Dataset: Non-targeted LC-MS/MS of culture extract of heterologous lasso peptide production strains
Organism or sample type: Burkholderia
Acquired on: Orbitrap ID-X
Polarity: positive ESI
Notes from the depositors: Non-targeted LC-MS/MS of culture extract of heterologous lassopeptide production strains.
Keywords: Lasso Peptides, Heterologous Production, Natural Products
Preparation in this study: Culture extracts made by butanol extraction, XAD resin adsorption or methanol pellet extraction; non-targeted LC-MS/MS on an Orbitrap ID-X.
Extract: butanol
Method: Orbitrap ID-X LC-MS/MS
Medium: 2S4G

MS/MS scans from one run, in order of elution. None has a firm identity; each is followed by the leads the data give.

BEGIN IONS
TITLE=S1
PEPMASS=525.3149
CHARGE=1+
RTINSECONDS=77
70.065 46 C4H8N+
72.081 9 C4H10N+
74.024 6 C2H4NO2+
127.087 11 C6H11N2O+
166.053 52 C11H6N2+•
169.134 22 C9H17N2O+
175.119 8 C6H15N4O2+
179.082 42 C9H11N2O2+
207.077 100 C10H11N2O3+
207.113 21 C11H15N2O2+
212.139 9 C10H18N3O2+
215.114 7 C8H15N4O3+
235.108 10 C12H15N2O3+
254.150 7 C12H20N3O3+
255.146 21 C11H19N4O3+
265.122 24
269.161 8 C12H21N4O3+
306.146 39
312.168 31 C13H22N5O4+
400.155 8
471.192 19
525.314 58 precursor
END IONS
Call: Ion formula probably C23H41N8O6+. Estimated probability 0.58.
Possible structures for C23H40N8O6 [M+H]+ (probability): VPGPR Enterostatin, CC(C)C(N)C(=O)N1CCCC1C(=O)NCC(=O)N1CCCC1C(=O)NC(CCCN=C(N)N)C(=O)O (43%) | something else (57%)

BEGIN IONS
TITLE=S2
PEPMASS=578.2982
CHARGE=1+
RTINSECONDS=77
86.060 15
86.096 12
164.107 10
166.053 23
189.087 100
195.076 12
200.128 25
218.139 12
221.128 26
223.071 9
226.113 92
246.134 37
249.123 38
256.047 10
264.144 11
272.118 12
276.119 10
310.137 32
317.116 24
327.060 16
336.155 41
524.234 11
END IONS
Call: Low-mass fragments fit 164.107 C10H14NO+, 86.096 C5H12N+, 86.060 C4H8NO+.

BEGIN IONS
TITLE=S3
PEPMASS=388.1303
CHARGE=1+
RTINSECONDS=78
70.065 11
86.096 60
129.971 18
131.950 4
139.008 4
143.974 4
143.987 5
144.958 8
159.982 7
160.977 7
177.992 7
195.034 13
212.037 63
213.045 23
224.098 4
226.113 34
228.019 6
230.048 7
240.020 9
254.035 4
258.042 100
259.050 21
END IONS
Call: Low-mass fragments fit 86.096 C5H12N+, 70.065 C4H8N+.

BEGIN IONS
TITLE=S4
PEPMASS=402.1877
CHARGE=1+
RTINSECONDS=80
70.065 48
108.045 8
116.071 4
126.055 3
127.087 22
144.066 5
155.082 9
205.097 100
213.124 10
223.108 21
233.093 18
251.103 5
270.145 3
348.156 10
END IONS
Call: Neutral losses: 3 H2O to 348.156. Tentative formulas, best first: C17H28N3O8+, score 0.55. If right, neutral C17H27N3O8, [M+H]+. Assuming C17H28N3O8+: fragments: 348.156 C17H22N3O5+, 251.103 C12H15N2O4+, 223.108 C11H15N2O3+, 213.124 C10H17N2O3+, 205.097 C11H13N2O2+, 155.082 C7H11N2O2+, 144.066 C6H10NO3+, 127.087 C6H11N2O+, 116.071 C5H10NO2+, 108.045 C6H6NO+, 70.065 C4H8N+.

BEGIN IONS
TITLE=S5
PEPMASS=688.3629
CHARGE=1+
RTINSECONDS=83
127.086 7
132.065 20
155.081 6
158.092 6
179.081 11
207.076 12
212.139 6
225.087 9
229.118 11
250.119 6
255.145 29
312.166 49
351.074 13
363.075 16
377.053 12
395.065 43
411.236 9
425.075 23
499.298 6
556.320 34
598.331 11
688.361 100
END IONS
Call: Neutral losses: C5H8O4 to 556.320. Low-mass fragments fit 158.092 C6H12N3O2+, 155.081 C7H11N2O2+, 132.065 C5H10NO3+.

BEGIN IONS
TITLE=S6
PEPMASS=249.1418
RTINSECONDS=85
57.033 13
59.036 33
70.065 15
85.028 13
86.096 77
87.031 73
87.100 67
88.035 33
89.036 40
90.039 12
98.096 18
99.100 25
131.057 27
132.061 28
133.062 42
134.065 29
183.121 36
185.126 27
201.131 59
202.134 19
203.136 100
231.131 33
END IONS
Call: Neutral losses: H2O to 231.131, CH2O2 to 203.136, CH2O2 + H2O to 185.126. Low-mass fragments fit 98.096 C6H12N+, 86.096 C5H12N+, 70.065 C4H8N+.

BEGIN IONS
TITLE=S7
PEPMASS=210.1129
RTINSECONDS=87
53.038 17 C4H5+
55.018 9 C3H3O+
55.054 9 C4H7+
69.033 16 C4H5O+
69.070 26 C5H9+
73.028 10 C3H5O2+
79.054 10 C6H7+
80.049 19 C5H6N+
81.033 100 C5H5O+
93.070 9 C7H9+
95.049 18 C6H7O+
96.044 26 C5H6NO+
107.085 9 C8H11+
108.044 55 C6H6NO+
110.060 12 C6H8NO+
117.070 26 C9H9+ (C2H7NO3 lost)
122.060 15 C7H8NO+ (C4H8O2 lost)
135.080 15 C9H11O+ (C2H5NO2 lost)
151.087 45
154.050 13 C7H8NO3+ (C4H8 lost)
164.107 41 C10H14NO+ (CH2O2 lost)
210.113 9 precursor
END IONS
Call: C11H16NO3+; most likely C11H15NO3 as [M+H]+. No structure assigned. Estimated probability 0.73.

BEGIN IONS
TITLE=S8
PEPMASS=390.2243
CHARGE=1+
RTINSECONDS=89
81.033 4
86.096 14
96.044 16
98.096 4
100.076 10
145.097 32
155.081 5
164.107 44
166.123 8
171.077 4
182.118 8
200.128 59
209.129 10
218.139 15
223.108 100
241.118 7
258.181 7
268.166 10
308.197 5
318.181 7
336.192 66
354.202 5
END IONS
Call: Neutral losses: 3 H2O to 336.192. Low-mass fragments fit 166.123 C10H16NO+, 164.107 C10H14NO+, 145.097 C6H13N2O2+, 100.076 C5H10NO+, 96.044 C5H6NO+, 86.096 C5H12N+. Tentative formulas, best first: C17H32N3O7+, score 0.23.

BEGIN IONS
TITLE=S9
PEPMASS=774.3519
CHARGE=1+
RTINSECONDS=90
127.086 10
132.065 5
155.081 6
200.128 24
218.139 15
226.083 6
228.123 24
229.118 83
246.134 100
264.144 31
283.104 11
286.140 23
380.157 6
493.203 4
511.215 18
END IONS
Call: Low-mass fragments fit 155.081 C7H11N2O2+, 127.086 C6H11N2O+.

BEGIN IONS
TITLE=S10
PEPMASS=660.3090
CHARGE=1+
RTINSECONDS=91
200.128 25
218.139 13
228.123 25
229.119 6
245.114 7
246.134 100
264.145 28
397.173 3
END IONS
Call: Unassigned.

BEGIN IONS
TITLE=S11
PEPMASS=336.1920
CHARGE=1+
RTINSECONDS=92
69.070 5 C5H9+
74.024 11 C2H4NO2+
75.026 7
81.070 8 C6H9+
86.096 100 C5H12N+
95.086 7 C7H11+
96.044 5 C5H6NO+
97.065 30 C6H9O+
109.065 17 C7H9O+
128.107 37 C7H14NO+
131.058 4
132.102 89 C6H14NO2+
143.118 11 C7H15N2O+
164.107 5 C10H14NO+
166.053 19 C11H6N2+•
174.113 30 C8H16NO3+
182.118 5 C10H16NO2+
200.128 26 C10H18NO3+
228.123 12 C11H18NO4+
228.160 5 C12H22NO3+
246.134 13
264.145 9
END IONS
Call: Ion formula probably C17H26N3O4+. Another ion of the same compound would help confirm this. Estimated probability 0.56.

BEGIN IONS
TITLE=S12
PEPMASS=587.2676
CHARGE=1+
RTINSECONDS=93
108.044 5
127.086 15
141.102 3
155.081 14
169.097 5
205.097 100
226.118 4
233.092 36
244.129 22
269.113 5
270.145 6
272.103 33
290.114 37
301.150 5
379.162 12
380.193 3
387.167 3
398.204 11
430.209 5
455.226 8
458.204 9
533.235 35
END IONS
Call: Neutral losses: 3 H2O to 533.235. Low-mass fragments fit 169.097 C8H13N2O2+, 155.081 C7H11N2O2+, 127.086 C6H11N2O+.

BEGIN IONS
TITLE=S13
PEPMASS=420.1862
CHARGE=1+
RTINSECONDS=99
70.065 21 C4H8N+
71.068 4
127.086 6 C6H11N2O+
166.053 7 C11H6N2+•
195.074 7 C7H12N2NaO3+
199.107 4 C9H15N2O3+
200.110 4
220.105 11 C9H15N3NaO2+
234.085 4 C9H13N3NaO3+
248.100 5 C10H15N3NaO3+
252.095 23 C9H15N3NaO4+
263.106 13 C16H13N3O+•
264.109 17 C11H14N5O3+
266.111 12 C10H17N3NaO4+
277.127 13 C11H18N4NaO3+
305.121 4 C12H18N4NaO4+
306.106 5 C12H17N3NaO5+
307.110 11
321.131 5
323.133 59 C12H20N4NaO5+ (C5H7NO lost)
349.148 55 C14H22N4NaO5+ (C3H5NO lost)
420.186 100 precursor
END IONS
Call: Likely CC(NC(=O)C1CCCN1C(=O)CN)C(=O)NCC(=O)N1CCCC1C(=O)O or a close isomer (C17H27N5O6, [M+Na]+). Another ion of the same compound would help confirm this. Estimated probability 0.72.

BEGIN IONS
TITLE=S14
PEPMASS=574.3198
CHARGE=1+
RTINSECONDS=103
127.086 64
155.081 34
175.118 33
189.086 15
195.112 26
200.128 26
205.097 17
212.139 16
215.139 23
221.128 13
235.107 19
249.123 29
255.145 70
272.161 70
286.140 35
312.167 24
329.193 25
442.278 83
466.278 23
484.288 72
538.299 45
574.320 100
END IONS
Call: Neutral losses: 2 H2O to 538.299, C5H8O4 to 442.278.

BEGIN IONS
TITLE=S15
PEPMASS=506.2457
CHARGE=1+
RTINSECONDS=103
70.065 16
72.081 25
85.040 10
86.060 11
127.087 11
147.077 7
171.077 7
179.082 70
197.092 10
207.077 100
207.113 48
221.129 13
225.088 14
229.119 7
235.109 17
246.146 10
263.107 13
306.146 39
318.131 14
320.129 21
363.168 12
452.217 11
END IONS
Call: Low-mass fragments fit 171.077 C7H11N2O3+, 147.077 C5H11N2O3+, 127.087 C6H11N2O+, 86.060 C4H8NO+, 85.040 C3H5N2O+, 72.081 C4H10N+, 70.065 C4H8N+.

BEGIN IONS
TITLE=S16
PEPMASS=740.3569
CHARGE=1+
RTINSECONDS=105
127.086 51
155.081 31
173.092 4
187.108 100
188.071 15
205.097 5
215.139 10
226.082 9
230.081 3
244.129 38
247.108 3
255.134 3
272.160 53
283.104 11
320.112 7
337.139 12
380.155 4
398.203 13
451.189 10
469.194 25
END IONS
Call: Low-mass fragments fit 155.081 C7H11N2O2+, 127.086 C6H11N2O+. Tentative formulas, best first: C30H54N5O16+, score 0.19.

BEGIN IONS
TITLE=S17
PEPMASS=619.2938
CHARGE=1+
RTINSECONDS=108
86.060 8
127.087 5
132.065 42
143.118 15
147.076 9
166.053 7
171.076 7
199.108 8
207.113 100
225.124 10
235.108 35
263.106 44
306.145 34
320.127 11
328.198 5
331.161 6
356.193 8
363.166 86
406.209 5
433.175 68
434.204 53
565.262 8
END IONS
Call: Low-mass fragments fit 171.076 C7H11N2O3+, 147.076 C5H11N2O3+, 143.118 C7H15N2O+, 132.065 C5H10NO3+, 86.060 C4H8NO+.

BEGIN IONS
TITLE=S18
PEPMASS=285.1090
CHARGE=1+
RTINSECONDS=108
68.049 6 C4H6N+
70.065 100 C4H8N+
72.081 3
86.060 20 C4H8NO+
86.096 5 C5H12N+
98.060 29 C5H8NO+
115.087 9 C5H11N2O+
116.071 6 C5H10NO2+
117.074 4
126.055 68 C6H8NO2+
132.066 22 C5H10NO3+
END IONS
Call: Ion formula probably C12H17N2O6+. Another ion of the same compound would help confirm this. Estimated probability 0.59.

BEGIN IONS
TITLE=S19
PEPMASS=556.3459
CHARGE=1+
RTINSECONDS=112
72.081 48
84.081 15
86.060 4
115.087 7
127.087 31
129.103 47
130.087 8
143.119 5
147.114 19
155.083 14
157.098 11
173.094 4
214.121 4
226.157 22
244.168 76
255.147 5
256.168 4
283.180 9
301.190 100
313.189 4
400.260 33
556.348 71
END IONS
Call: Low-mass fragments fit 115.087 C5H11N2O+, 84.081 C5H10N+, 72.081 C4H10N+.

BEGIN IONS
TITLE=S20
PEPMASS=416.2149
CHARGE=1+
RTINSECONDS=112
68.049 6 C4H6N+
70.065 11 C4H8N+
72.081 7 C4H10N+
86.060 100 C4H8NO+
86.096 4 C5H12N+
101.071 5 C4H9N2O+
116.071 4 C5H10NO2+
127.086 8 C6H11N2O+
129.102 6 C6H13N2O+
143.081 27 C6H11N2O2+
143.118 5 C7H15N2O+
171.077 46 C7H11N2O3+
175.108 8 C7H15N2O3+
189.087 5 C7H13N2O4+
246.109 33 C9H16N3O5+
288.156 71 C12H22N3O5+
END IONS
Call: C17H30N5O7+; most likely C17H29N5O7 as [M+H]+. No structure assigned. Estimated probability 0.80.

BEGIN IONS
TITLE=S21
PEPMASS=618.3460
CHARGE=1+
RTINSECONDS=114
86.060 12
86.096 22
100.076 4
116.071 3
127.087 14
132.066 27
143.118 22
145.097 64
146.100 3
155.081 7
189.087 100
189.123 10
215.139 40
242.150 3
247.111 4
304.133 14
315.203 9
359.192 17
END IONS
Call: Low-mass fragments fit 155.081 C7H11N2O2+, 145.097 C6H13N2O2+, 143.118 C7H15N2O+, 132.066 C5H10NO3+, 127.087 C6H11N2O+, 86.096 C5H12N+, 86.060 C4H8NO+.

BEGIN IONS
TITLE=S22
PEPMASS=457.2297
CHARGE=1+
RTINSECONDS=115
70.065 47 C4H8N+
72.081 9 C4H10N+
108.044 7 C6H6NO+
125.107 6 C7H13N2+
127.087 12 C6H11N2O+
150.091 26 C9H12NO+
179.118 6 C10H15N2O+
181.097 9 C9H13N2O2+
186.113 38 C9H16NO3+
187.108 100 C8H15N2O3+
197.129 7 C10H17N2O2+
205.097 44 C11H13N2O2+
207.113 91 C11H15N2O2+
215.139 21 C10H19N2O3+
225.124 17 C11H17N2O3+
233.092 9 C12H13N2O3+
235.108 88 C12H15N2O3+
243.134 21 C11H19N2O4+
253.118 21 C12H17N2O4+
271.129 38 C12H19N2O5+
322.140 68 C15H20N3O5+
421.208 18 C20H29N4O6+ (2 H2O lost)
END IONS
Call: Ion formula probably C20H33N4O8+. Estimated probability 0.57.
Possible structures for C20H32N4O8 [M+H]+ (probability): COC(=O)CNC(=O)C1CCCN1C(=O)C(CCCCNC(=O)CCC(=O)O)NC(C)=O (in silico) (11%) | something else (89%)
